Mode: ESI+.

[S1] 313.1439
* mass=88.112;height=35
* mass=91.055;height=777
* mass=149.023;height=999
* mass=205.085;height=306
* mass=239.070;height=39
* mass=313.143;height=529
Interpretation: [M+H]+ of C19H20O4; probably Benzyl butyl phthalate, CCCCOC(=O)c1ccccc1C(=O)OCc1ccccc1 or a near isomer. Likely class: Benzene and substituted derivatives. (p = 0.81). It comes off at 18.1 min.
Peak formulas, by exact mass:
91.055 C7H7+
149.023 C8H5O3+
205.085 C12H13O3+
313.143 precursor
Chance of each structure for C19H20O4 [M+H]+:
Benzyl butyl phthalate, CCCCOC(=O)c1ccccc1C(=O)OCc1ccccc1, p=0.45
none of these, p=0.55

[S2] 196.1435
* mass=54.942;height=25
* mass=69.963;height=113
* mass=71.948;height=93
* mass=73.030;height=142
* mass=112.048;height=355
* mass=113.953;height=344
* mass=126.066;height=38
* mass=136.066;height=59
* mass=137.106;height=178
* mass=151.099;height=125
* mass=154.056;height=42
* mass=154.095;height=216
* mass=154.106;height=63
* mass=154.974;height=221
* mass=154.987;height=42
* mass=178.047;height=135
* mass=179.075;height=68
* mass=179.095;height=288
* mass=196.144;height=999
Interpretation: Ion formula probably C10H18N3O+. This ion alone may not settle the call. Much of the strong signal is not assigned to this ion. It comes off at 18.2 min.

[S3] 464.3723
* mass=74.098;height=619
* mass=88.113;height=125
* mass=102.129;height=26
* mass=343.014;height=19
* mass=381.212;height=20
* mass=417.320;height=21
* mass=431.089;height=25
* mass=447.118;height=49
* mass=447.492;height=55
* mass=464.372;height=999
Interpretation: Composition C28H50NO4+; not identified further. This scan alone may not settle the call. It comes off at 11.4 min.

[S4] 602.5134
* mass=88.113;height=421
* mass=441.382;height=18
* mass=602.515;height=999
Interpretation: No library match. Formula candidates: C38H68NO4+, score 0.44. Fragments with one fitting formula: 88.113 C5H14N+. It comes off at 14.2 min.

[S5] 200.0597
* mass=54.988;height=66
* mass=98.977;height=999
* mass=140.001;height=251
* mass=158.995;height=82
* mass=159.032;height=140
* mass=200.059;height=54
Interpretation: Reads as calcium adduct ion (CaC7H14NO3+). (p = 0.58). It comes off at 18.2 min.

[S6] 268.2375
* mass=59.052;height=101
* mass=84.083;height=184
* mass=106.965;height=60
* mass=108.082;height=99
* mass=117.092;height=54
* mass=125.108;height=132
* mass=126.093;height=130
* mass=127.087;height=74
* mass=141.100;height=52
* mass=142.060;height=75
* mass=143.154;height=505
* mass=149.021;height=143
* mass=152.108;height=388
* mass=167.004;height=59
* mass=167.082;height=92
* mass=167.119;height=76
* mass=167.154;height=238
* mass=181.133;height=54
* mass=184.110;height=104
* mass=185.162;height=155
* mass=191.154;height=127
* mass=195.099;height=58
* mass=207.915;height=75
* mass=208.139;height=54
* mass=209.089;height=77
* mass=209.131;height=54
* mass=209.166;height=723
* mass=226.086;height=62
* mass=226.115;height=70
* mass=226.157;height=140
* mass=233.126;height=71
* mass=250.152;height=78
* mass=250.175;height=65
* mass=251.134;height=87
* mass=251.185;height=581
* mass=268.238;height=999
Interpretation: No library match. Formula: undetermined. Mass differences fit C3H9N to 209.166. Fragments with one fitting formula: 143.154 C8H19N2+, 125.108 C7H13N2+. It comes off at 18.2 min.

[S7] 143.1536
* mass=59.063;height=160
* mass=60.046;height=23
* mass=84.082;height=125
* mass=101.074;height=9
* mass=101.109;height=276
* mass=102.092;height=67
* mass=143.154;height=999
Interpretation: C8H19N2+; most likely C8H18N2 as [M+H]+. No structure assigned. Likely class: Organonitrogen compounds. (p = 0.87). It comes off at 17.9 min.
Peak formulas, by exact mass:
84.082 C5H10N+ (C3H9N lost)
101.109 C5H13N2+ (C3H6 lost)
143.154 precursor
Chance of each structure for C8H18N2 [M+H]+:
N,N'-di(propan-2-yl)ethene-1,2-diamine, CC(C)NC=CNC(C)C, p=0.06
N,N'-di(propan-2-yl)ethanimidamide, CC(=NC(C)C)NC(C)C, p=0.06
none of these, p=0.88

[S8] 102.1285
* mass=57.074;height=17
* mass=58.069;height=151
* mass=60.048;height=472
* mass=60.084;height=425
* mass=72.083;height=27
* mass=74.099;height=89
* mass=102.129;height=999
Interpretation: Ion formula probably C6H16N+. Much of the strong signal is not assigned to this ion. It comes off at 11.4 min.

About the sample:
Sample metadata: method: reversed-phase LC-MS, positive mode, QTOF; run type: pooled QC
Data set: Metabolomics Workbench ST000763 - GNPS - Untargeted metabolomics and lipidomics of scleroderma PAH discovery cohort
